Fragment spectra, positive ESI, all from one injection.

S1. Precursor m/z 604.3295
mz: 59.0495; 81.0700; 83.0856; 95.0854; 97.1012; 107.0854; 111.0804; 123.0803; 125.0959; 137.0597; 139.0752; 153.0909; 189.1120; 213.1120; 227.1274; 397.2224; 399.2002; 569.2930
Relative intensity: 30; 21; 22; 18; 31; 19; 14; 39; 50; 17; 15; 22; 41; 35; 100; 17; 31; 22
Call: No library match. Ranked ion formulas (unconfirmed): C29H50NO12+ (score 0.18, explains 100%). Losses from the precursor: H2O + NH3 to 569.2930. Fragments with one fitting formula: 125.0959 C8H13O+, 123.0803 C8H11O+, 111.0804 C7H11O+, 107.0854 C8H11+, 97.1012 C7H13+, 95.0854 C7H11+, 83.0856 C6H11+, 81.0700 C6H9+, 59.0495 C3H7O+. Retention 218 s.

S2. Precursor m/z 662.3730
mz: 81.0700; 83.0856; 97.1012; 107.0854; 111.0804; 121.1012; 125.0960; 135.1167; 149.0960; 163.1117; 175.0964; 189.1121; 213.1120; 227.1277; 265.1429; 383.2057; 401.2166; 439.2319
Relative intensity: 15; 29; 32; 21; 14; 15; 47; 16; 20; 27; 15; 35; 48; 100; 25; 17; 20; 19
assignment: C6H9+; C6H11+; C7H13+; C8H11+; C7H11O+; C9H13+; C8H13O+; C10H15+; C10H13O+; C11H15O+; C8H15O4+; C9H17O4+; C11H17O4+; C12H19O4+; C15H21O4+; C20H31O7+; C20H33O8+; C23H35O8+
Call: Ion formula probably C32H56NO13+. Retention 217 s.

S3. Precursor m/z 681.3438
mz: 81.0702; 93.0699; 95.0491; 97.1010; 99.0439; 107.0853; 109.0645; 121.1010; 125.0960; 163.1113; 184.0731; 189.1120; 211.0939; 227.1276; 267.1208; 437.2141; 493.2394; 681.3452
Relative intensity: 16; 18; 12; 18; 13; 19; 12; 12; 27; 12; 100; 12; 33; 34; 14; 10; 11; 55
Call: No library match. Ranked ion formulas (unconfirmed): C33H54NaO13+ (score 0.20, explains 100%). Fragments with one fitting formula: 125.0960 C8H13O+, 121.1010 C9H13+, 109.0645 C7H9O+, 107.0853 C8H11+, 99.0439 C5H7O2+, 97.1010 C7H13+, 95.0491 C6H7O+, 93.0699 C7H9+, 81.0702 C6H9+. Retention 224 s.

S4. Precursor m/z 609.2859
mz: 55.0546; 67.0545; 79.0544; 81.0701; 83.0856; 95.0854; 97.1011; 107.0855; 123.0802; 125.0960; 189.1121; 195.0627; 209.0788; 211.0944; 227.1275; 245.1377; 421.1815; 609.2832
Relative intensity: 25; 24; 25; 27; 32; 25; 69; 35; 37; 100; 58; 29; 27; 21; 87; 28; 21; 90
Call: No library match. Ranked ion formulas (unconfirmed): C29H46NaO12+ (score 0.18, explains 96%). Fragments with one fitting formula: 125.0960 C8H13O+, 123.0802 C8H11O+, 107.0855 C8H11+, 97.1011 C7H13+, 95.0854 C7H11+, 83.0856 C6H11+, 81.0701 C6H9+, 79.0544 C6H7+, 67.0545 C5H7+, 55.0546 C4H7+. Retention 219 s.

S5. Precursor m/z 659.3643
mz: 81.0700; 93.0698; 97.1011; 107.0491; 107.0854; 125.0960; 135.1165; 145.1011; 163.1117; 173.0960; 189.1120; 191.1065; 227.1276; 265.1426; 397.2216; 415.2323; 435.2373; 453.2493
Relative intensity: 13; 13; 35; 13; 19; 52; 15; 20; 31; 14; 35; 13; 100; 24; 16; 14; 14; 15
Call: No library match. Ranked ion formulas (unconfirmed): C33H55O13+ (score 0.29, explains 100%). Fragments with one fitting formula: 163.1117 C11H15O+, 145.1011 C11H13+, 135.1165 C10H15+, 125.0960 C8H13O+, 107.0854 C8H11+, 107.0491 C7H7O+, 97.1011 C7H13+, 93.0698 C7H9+, 81.0700 C6H9+. Retention 224 s.

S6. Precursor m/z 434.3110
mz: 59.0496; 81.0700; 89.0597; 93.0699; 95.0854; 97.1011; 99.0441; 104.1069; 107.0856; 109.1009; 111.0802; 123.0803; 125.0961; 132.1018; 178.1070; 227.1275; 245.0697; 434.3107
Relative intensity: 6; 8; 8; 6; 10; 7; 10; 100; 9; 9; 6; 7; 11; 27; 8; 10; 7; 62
assignment: C3H7O+; C6H9+; C4H9O2+; C7H9+; C7H11+; C7H13+; C5H7O2+; C5H14NO+; C8H11+; C8H13+; C7H11O+; C8H11O+; C8H13O+; C6H14NO2+; C7H16NO4+; C12H19O4+; -; precursor
Call: Ion formula probably C22H44NO7+. This ion alone may not settle the call. Retention 213 s.

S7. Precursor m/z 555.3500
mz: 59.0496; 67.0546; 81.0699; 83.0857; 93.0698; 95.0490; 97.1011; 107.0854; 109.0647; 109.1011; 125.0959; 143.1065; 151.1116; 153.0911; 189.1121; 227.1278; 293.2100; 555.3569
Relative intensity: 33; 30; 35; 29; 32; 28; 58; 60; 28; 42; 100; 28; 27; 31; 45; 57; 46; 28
assignment: C3H7O+; C5H7+; C6H9+; C6H11+; C7H9+; C6H7O+; C7H13+; C8H11+; C7H9O+; C8H13+; C8H13O+; C8H15O2+; C10H15O+; C9H13O2+; C9H17O4+; C12H19O4+; C18H29O3+; precursor
Call: Ion formula probably C30H51O9+. Retention 227 s.

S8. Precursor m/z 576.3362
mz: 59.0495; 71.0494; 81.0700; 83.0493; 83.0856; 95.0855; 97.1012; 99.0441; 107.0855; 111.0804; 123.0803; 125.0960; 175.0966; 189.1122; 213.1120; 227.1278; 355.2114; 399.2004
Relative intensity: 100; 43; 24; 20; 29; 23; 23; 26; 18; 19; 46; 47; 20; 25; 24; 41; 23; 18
assignment: C3H7O+; C4H7O+; C6H9+; C5H7O+; C6H11+; C7H11+; C7H13+; C5H7O2+; C8H11+; C7H11O+; C8H11O+; C8H13O+; C8H15O4+; C9H17O4+; C11H17O4+; C12H19O4+; C19H31O6+; C20H31O8+ (loss of C8H19NO3)
Call: Ion formula probably C28H50NO11+. Retention 213 s.

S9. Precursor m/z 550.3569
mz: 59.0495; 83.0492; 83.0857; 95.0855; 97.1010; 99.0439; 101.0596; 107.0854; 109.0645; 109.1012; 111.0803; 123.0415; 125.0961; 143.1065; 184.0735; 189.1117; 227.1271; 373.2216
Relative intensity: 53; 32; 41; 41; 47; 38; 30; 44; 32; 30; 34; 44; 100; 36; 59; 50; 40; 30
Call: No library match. Formula: undetermined. Fragments with one fitting formula: 143.1065 C8H15O2+, 125.0961 C8H13O+, 111.0803 C7H11O+, 109.1012 C8H13+, 109.0645 C7H9O+, 107.0854 C8H11+, 101.0596 C5H9O2+, 99.0439 C5H7O2+, 97.1010 C7H13+, 95.0855 C7H11+, 83.0857 C6H11+, 83.0492 C5H7O+, 59.0495 C3H7O+. Retention 215 s.

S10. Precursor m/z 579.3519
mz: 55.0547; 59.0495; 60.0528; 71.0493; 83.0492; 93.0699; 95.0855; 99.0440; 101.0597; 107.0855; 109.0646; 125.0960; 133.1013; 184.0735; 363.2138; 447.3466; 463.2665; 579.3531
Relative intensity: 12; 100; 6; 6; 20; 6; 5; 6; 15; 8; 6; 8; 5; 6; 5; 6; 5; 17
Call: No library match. Ranked ion formulas (unconfirmed): C32H51O9+ (score 0.77, explains 88%). If C32H51O9+: fragments: 447.3466 C28H47O4+, 133.1013 C10H13+, 125.0960 C8H13O+, 109.0646 C7H9O+, 107.0855 C8H11+, 101.0597 C5H9O2+, 99.0440 C5H7O2+, 95.0855 C7H11+, 93.0699 C7H9+, 83.0492 C5H7O+, 71.0493 C4H7O+, 59.0495 C3H7O+, 55.0547 C4H7+. Retention 216 s.

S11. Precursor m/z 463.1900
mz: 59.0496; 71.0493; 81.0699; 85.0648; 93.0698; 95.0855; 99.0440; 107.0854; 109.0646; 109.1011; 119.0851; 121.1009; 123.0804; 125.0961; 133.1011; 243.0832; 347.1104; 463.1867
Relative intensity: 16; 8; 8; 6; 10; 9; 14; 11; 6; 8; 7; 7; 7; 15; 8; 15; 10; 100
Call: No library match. Ranked ion formulas (unconfirmed): C23H31N2O6S+ (score 0.18, explains 100%). Fragments with one fitting formula: 133.1011 C10H13+, 125.0961 C8H13O+, 123.0804 C8H11O+, 121.1009 C9H13+, 119.0851 C9H11+, 109.1011 C8H13+, 109.0646 C7H9O+, 107.0854 C8H11+, 99.0440 C5H7O2+, 95.0855 C7H11+, 93.0698 C7H9+, 85.0648 C5H9O+, 81.0699 C6H9+, 71.0493 C4H7O+, 59.0496 C3H7O+. Retention 215 s.

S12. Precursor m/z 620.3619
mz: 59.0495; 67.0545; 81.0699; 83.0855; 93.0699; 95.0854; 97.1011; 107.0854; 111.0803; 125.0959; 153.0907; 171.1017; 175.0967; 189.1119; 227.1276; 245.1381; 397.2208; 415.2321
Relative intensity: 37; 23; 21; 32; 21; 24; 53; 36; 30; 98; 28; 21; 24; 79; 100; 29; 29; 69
assignment: C3H7O+; C5H7+; C6H9+; C6H11+; C7H9+; C7H11+; C7H13+; C8H11+; C7H11O+; C8H13O+; C9H13O2+; C9H15O3+; C8H15O4+; C9H17O4+; C12H19O4+; C12H21O5+; C21H33O7+; C21H35O8+
Call: Ion formula probably C30H54NO12+. Retention 220 s.

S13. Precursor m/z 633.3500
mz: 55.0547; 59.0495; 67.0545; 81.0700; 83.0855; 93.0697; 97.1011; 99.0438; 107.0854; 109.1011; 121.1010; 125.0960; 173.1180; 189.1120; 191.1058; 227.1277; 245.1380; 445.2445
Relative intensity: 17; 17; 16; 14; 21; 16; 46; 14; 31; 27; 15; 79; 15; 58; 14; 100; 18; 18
assignment: C4H7+; C3H7O+; C5H7+; C6H9+; C6H11+; C7H9+; C7H13+; C5H7O2+; C8H11+; C8H13+; C9H13+; C8H13O+; C9H17O3+; C9H17O4+; C12H15O2+; C12H19O4+; C12H21O5+; C22H37O9+ (loss of C9H16O4)
Call: Ion formula probably C31H53O13+. This ion alone may not settle the call. Retention 221 s.

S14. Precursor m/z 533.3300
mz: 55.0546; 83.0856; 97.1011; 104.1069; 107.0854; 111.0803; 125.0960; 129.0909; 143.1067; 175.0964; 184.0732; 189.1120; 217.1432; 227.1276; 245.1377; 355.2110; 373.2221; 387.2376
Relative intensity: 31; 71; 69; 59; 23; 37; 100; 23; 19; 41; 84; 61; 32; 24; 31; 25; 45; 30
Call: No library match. Formula: undetermined. Fragments with one fitting formula: 143.1067 C8H15O2+, 129.0909 C7H13O2+, 125.0960 C8H13O+, 111.0803 C7H11O+, 107.0854 C8H11+, 104.1069 C5H14NO+, 97.1011 C7H13+, 83.0856 C6H11+, 55.0546 C4H7+. Retention 214 s.

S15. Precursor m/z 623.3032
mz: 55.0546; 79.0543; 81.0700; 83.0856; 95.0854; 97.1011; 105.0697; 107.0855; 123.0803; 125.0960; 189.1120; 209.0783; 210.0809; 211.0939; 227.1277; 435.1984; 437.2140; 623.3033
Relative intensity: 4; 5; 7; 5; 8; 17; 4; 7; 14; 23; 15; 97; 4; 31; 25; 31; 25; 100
assignment: C4H7+; C6H7+; C6H9+; C6H11+; C7H11+; C7H13+; -; C8H11+; C8H11O+; C8H13O+; C9H17O4+; C9H14NaO4+; -; C9H16NaO4+; C12H19O4+; C21H32NaO8+ (loss of C9H16O4); C21H34NaO8+ (loss of C9H14O4); precursor
Call: Ion formula probably C30H48NaO12+. Retention 224 s.

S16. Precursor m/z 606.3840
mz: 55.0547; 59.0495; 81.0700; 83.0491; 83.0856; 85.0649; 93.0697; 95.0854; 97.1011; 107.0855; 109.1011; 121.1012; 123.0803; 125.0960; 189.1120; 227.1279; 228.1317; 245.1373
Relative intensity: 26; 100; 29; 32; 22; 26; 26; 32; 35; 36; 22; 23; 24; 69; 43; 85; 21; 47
assignment: C4H7+; C3H7O+; C6H9+; C5H7O+; C6H11+; C5H9O+; C7H9+; C7H11+; C7H13+; C8H11+; C8H13+; C9H13+; C8H11O+; C8H13O+; C9H17O4+; C12H19O4+; -; C12H21O5+
Call: Ion formula probably C30H56NO11+. This ion alone may not settle the call. Retention 219 s.

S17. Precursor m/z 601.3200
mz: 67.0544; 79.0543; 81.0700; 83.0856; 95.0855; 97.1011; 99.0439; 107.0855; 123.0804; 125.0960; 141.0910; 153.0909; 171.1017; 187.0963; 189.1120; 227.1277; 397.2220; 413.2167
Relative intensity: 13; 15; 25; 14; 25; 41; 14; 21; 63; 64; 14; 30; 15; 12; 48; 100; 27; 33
assignment: C5H7+; C6H7+; C6H9+; C6H11+; C7H11+; C7H13+; C5H7O2+; C8H11+; C8H11O+; C8H13O+; C8H13O2+; C9H13O2+; C9H15O3+; C9H15O4+; C9H17O4+; C12H19O4+; C21H33O7+; C21H33O8+ (loss of C9H16O4)
Call: C30H49O12+; most likely C30H48O12 as [M+H]+. No structure assigned. A better scan would help confirm this. Retention 225 s.

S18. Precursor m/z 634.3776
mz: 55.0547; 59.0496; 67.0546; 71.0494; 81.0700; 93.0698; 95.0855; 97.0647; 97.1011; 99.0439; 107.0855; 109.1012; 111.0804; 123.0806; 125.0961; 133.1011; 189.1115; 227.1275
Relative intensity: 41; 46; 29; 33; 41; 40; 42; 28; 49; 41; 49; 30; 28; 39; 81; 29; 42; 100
assignment: C4H7+; C3H7O+; C5H7+; C4H7O+; C6H9+; C7H9+; C7H11+; C6H9O+; C7H13+; C5H7O2+; C8H11+; C8H13+; C7H11O+; C8H11O+; C8H13O+; C10H13+; C9H17O4+; C12H19O4+
Call: Ion formula probably C31H56NO12+. Retention 223 s.

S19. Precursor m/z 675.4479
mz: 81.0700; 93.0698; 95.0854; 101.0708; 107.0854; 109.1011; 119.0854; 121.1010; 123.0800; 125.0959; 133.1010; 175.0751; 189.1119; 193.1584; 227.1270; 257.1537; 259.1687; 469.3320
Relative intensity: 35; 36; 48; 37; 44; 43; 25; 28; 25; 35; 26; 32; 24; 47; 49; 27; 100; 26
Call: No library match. Ranked ion formulas (unconfirmed): C39H63O9+ (score 0.21, explains 95%); C38H64N2O6P+ (score 0.09, explains 100%). Fragments with one fitting formula: 133.1010 C10H13+, 125.0959 C8H13O+, 121.1010 C9H13+, 119.0854 C9H11+, 109.1011 C8H13+, 107.0854 C8H11+, 101.0708 C4H9N2O+, 95.0854 C7H11+, 93.0698 C7H9+, 81.0700 C6H9+. Retention 226 s.

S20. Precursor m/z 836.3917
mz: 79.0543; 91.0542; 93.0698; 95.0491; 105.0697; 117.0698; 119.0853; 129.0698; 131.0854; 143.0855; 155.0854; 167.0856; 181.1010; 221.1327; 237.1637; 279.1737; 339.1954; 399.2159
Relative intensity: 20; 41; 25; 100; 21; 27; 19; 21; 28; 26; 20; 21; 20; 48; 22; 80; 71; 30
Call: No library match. Formula: undetermined. Fragments with one fitting formula: 155.0854 C12H11+, 143.0855 C11H11+, 131.0854 C10H11+, 129.0698 C10H9+, 119.0853 C9H11+, 117.0698 C9H9+, 105.0697 C8H9+, 95.0491 C6H7O+, 93.0698 C7H9+, 91.0542 C7H7+, 79.0543 C6H7+. Retention 226 s.

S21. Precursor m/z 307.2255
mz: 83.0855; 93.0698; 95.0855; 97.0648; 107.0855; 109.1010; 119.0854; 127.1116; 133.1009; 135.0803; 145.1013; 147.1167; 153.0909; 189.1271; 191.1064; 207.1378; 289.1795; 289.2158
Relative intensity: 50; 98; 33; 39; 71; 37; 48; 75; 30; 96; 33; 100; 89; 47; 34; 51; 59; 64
assignment: C6H11+; C7H9+; C7H11+; C6H9O+; C8H11+; C8H13+ (loss of C11H18O3); C9H11+ (loss of C10H20O3); C8H15O+ (loss of C11H16O2); C10H13+ (loss of C9H18O3); C9H11O+ (loss of C10H20O2); C11H13+ (loss of C8H18O3); C11H15+ (loss of C8H16O3); C9H13O2+ (loss of C10H18O); C13H17O+ (loss of C6H14O2); C12H15O2+ (loss of C7H16O); C13H19O2+ (loss of C6H12O); -; C19H29O2+ (loss of H2O)
Call: C19H31O3+; most likely C19H30O3 as [M+H]+. No structure assigned. Retention 221 s.

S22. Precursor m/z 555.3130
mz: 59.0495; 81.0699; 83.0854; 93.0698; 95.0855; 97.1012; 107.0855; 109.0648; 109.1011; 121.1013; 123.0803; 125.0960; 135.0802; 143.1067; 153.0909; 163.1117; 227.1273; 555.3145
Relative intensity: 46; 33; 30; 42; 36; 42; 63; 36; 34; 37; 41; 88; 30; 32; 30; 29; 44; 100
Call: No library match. Ranked ion formulas (unconfirmed): C27H48NaO10+ (score 0.28, explains 100%). Fragments with one fitting formula: 163.1117 C11H15O+, 143.1067 C8H15O2+, 135.0802 C9H11O+, 125.0960 C8H13O+, 123.0803 C8H11O+, 121.1013 C9H13+, 109.1011 C8H13+, 109.0648 C7H9O+, 107.0855 C8H11+, 97.1012 C7H13+, 95.0855 C7H11+, 93.0698 C7H9+, 83.0854 C6H11+, 81.0699 C6H9+, 59.0495 C3H7O+. Retention 215 s.

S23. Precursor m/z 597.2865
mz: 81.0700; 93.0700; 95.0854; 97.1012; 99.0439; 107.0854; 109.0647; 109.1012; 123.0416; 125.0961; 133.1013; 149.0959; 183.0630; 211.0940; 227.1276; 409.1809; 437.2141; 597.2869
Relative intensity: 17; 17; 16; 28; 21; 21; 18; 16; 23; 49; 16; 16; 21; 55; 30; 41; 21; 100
assignment: C6H9+; C7H9+; C7H11+; C7H13+; C5H7O2+; C8H11+; C7H9O+; C8H13+; C5H8NaO2+; C8H13O+; C10H13+; C10H13O+; C7H12NaO4+; C9H16NaO4+; C12H19O4+; -; C21H34NaO8+ (loss of C7H12O4); precursor
Call: Ion formula probably C28H46NaO12+. Retention 216 s.

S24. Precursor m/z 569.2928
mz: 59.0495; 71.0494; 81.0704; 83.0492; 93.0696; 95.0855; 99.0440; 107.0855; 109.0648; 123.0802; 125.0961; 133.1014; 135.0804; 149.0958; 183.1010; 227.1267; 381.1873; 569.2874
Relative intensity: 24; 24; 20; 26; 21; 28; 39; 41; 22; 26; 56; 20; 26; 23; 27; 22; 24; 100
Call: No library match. Ranked ion formulas (unconfirmed): C33H45O6S+ (score 0.29, explains 100%); C27H46NaO11+ (score 0.28, explains 100%); C29H45O11+ (score 0.10, explains 95%). Fragments with one fitting formula: 149.0958 C10H13O+, 135.0804 C9H11O+, 133.1014 C10H13+, 125.0961 C8H13O+, 123.0802 C8H11O+, 109.0648 C7H9O+, 107.0855 C8H11+, 99.0440 C5H7O2+, 95.0855 C7H11+, 93.0696 C7H9+, 83.0492 C5H7O+, 81.0704 C6H9+, 71.0494 C4H7O+, 59.0495 C3H7O+. Retention 212 s.

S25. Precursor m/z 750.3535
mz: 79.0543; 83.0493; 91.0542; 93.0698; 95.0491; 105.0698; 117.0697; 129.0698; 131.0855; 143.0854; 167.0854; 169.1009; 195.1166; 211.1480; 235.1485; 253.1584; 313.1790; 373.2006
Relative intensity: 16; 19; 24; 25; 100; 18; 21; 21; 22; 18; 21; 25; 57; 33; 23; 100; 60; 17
assignment: C6H7+; C5H7O+; C7H7+; C7H9+; C6H7O+; C8H9+; C9H9+; C10H9+; C10H11+; C11H11+; C13H11+; C13H13+; C15H15+; C16H19+; C18H19+; C18H21O+; C20H25O3+; C22H29O5+
Call: C34H56NO17+; most likely C34H52O17 as [M+NH4]+. No structure assigned. Retention 218 s.

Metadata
Source given for the study: environmental samples
Instrument: Q Exactive
Preparation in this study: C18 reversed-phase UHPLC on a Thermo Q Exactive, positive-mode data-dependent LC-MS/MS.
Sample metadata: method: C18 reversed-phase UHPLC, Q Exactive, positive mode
Title: EMP 500 Metabolomics
Keywords: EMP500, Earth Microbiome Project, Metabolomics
